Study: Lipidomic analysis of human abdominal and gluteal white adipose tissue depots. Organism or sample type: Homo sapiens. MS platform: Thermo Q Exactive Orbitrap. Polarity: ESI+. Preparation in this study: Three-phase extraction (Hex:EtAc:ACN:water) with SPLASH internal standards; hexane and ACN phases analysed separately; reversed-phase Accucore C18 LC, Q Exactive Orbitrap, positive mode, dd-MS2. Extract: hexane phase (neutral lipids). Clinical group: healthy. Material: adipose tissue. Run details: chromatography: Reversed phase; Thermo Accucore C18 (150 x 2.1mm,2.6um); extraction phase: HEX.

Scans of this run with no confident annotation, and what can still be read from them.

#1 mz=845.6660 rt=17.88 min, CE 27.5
67.0551 4895 C5H7+; 69.0707 3110 C5H9+; 71.0864 2561 C5H11+; 81.0706 7690 C6H9+; 83.0863 3572 C6H11+; 93.0705 2524 C7H9+;
95.0862 8491 C7H11+; 96.0895 2368; 97.1018 2756 C7H13+; 109.1017 4946 C8H13+; 121.1017 3804; 123.1173 2505;
135.1172 2820; 547.4691 2336; 548.4755 3564; 549.4805 2300; 574.4921 2036; 845.6633 10000 C53H90NaO6+ (precursor)
ID: Best ion formula, uncertain: C53H90NaO6+. The spectrum may be mixed.

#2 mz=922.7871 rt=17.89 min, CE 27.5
67.0552 4608 C5H7+; 69.0708 3279 C5H9+; 81.0707 5837 C6H9+; 83.0863 3986 C6H11+; 95.0862 5772 C7H11+; 97.1019 3289 C7H13+;
109.1018 5445 C8H13+; 111.1174 1438 C8H15+; 121.1017 2796; 123.1173 1581; 135.1173 2909; 265.2534 2184 C18H33O+;
266.2566 1474; 319.2251 2141; 603.5361 3032 C39H71O4+; 604.5397 8874; 605.5432 10000 C38H71NO4+•; 640.5011 2035
ID: Best ion formula, uncertain: C59H104NO6+. The call may need more than this one scan.

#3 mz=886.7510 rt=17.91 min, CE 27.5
67.0551 1588 C5H7+; 69.0707 1042 C5H9+; 71.0864 1346 C5H11+; 81.0707 3093 C6H9+; 83.0863 1715 C6H11+; 85.1019 962 C6H13+;
93.0706 677 C7H9+; 95.0862 3359 C7H11+; 97.1018 1223 C7H13+; 109.1018 2126 C8H13+; 121.1017 1049; 123.1173 1370;
133.1016 598 C10H13+; 135.1172 847; 137.1329 609; 239.2376 531 C16H31O+; 263.2376 744 C18H31O+; 575.5052 10000
ID: Best ion formula, uncertain: C53H101NNaO7+. This ion alone may not settle the call.

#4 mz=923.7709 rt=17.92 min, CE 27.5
67.0547 386 C5H7+; 69.0704 280 C5H9+; 81.0706 495 C6H9+; 83.0863 376 C6H11+; 95.0862 576 C7H11+; 97.1019 265 C7H13+;
109.1018 531 C8H13+; 121.1017 309; 135.1173 271; 321.2408 3333 C18H34NaO3+; 603.5366 312; 605.5435 374;
606.5467 258; 619.5322 210; 639.4969 408; 641.5132 4099 C39H70NaO5+; 667.5280 275; 923.7725 10000 C57H104NaO7+ (precursor)
ID: Best ion formula, uncertain: C57H104NaO7+.

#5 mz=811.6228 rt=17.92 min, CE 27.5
57.0708 4258 C4H9+; 67.0551 4250 C5H7+; 69.0708 4203 C5H9+; 71.0864 3772 C5H11+; 81.0707 7554 C6H9+; 83.0863 5118 C6H11+;
85.1019 3667 C6H13+; 95.0862 10000 C7H11+; 96.0896 3730; 97.1018 4391 C7H13+; 109.1018 5044 C8H13+; 123.1175 3696;
508.4464 4464; 509.4493 5178; 529.4163 3160; 530.4290 4443 C36H59K+•; 531.4305 4106; 743.6168 9786
ID: Best ion formula, uncertain: C49H88KO6+.

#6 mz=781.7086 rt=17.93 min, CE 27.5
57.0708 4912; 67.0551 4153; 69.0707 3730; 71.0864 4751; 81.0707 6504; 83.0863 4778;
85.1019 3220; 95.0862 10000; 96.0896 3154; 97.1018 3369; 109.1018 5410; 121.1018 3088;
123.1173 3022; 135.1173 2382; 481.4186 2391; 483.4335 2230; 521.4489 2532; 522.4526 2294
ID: Fragments with one fitting formula: 109.1018 C8H13+, 97.1018 C7H13+, 95.0862 C7H11+, 85.1019 C6H13+, 83.0863 C6H11+, 81.0707 C6H9+, 71.0864 C5H11+, 69.0707 C5H9+, 67.0551 C5H7+.

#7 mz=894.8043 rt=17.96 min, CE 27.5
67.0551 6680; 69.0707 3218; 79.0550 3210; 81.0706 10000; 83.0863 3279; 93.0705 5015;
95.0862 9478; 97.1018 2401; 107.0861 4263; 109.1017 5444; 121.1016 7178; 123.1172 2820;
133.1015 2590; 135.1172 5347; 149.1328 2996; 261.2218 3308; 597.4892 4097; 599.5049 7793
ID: Best ion formula, uncertain: C55H106NO7+. What was isolated is the M+2 isotope of that ion. The spectrum may be mixed.

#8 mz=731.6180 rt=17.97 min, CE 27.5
57.0708 1306 C4H9+; 71.0864 1407 C5H11+; 81.0707 827 C6H9+; 83.0863 580 C6H11+; 85.1019 1031 C6H13+; 95.0862 1759 C7H11+;
109.1018 1135 C8H13+; 123.1174 515; 453.3951 900; 467.4110 1464; 475.3773 764 C28H52NaO4+; 481.4267 1665;
489.3927 1102 C29H54NaO4+; 495.4427 449; 503.4086 1393 C30H56NaO4+; 509.4581 2003; 531.4399 1403 C32H60NaO4+; 731.6180 10000 C44H84NaO6+ (precursor)
ID: Best ion formula, uncertain: C44H84NaO6+.

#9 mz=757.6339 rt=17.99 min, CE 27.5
57.0708 939 C4H9+; 69.0708 421 C5H9+; 71.0864 873 C5H11+; 81.0707 815 C6H9+; 83.0863 627 C6H11+; 85.1020 542 C6H13+;
95.0862 1113 C7H11+; 97.1019 524 C7H13+; 109.1018 727 C8H13+; 453.3952 698; 475.3774 542 C28H52NaO4+; 479.4111 1116;
493.4266 730; 501.3931 1051 C30H54NaO4+; 507.4423 491; 515.4089 656 C31H56NaO4+; 529.4247 504 C32H58NaO4+; 757.6337 10000 C46H86NaO6+ (precursor)
ID: Best ion formula, uncertain: C46H86NaO6+.

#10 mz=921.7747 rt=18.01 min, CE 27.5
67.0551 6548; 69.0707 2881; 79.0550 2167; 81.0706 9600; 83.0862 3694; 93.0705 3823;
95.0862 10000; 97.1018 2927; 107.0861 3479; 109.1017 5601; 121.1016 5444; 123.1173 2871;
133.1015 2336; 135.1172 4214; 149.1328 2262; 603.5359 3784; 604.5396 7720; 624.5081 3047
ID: Best ion formula, uncertain: C59H102NO6+. The spectrum may be mixed.

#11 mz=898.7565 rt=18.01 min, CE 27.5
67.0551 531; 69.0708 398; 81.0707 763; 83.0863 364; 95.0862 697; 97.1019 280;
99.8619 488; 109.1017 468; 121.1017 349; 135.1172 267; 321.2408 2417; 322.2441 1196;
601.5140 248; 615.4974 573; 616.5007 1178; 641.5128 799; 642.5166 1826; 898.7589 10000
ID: Best ion formula, uncertain: C55H102NaO7+.

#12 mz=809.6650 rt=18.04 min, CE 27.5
57.0708 429 C4H9+; 67.0551 571 C5H7+; 69.0707 421 C5H9+; 81.0707 781 C6H9+; 83.0863 560 C6H11+; 89.9630 399;
95.0862 1099 C7H11+; 97.1018 462 C7H13+; 109.1017 653 C8H13+; 121.1017 488; 507.4423 998; 529.4242 1060 C32H58NaO4+;
531.4412 389 C32H60NaO4+; 545.4581 584; 561.4894 389; 567.4396 748; 583.4714 476 C36H64NaO4+; 809.6649 10000 C50H90NaO6+ (precursor)
ID: Best ion formula, uncertain: C50H90NaO6+.

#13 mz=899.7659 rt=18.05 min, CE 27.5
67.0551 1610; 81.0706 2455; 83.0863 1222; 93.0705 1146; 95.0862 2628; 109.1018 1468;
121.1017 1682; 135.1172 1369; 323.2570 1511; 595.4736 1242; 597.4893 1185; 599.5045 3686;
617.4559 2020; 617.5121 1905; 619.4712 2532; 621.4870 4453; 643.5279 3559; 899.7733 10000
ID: Fragments with one fitting formula: 109.1018 C8H13+, 95.0862 C7H11+, 93.0705 C7H9+, 83.0863 C6H11+, 81.0706 C6H9+, 67.0551 C5H7+. The spectrum may be mixed.

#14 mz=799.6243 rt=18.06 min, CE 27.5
57.0709 2942 C4H9+; 67.0552 1411 C5H7+; 69.0707 1163 C5H9+; 71.0864 2302 C5H11+; 81.0707 3337 C6H9+; 83.0863 1948 C6H11+;
85.1019 1367 C6H13+; 90.0921 2130; 95.0862 3621 C7H11+; 97.1019 1533 C7H13+; 109.1018 2646 C8H13+; 121.1018 1555;
123.1174 1466; 135.1172 1580; 137.1327 1025; 261.2219 2620 C18H29O+; 521.4579 1204 C33H61O4+; 731.6183 10000
ID: Ion formula C48H88KO6+; adduct and structure open. Class: Glycerolipids. This ion alone may not settle the call.

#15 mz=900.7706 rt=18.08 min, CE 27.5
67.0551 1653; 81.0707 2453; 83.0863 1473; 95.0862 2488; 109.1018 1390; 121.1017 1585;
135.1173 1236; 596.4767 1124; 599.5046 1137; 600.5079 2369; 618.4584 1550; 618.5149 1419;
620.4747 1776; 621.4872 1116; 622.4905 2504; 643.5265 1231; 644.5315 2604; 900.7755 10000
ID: Fragments with one fitting formula: 109.1018 C8H13+, 95.0862 C7H11+, 83.0863 C6H11+, 81.0707 C6H9+, 67.0551 C5H7+. The spectrum may be mixed.
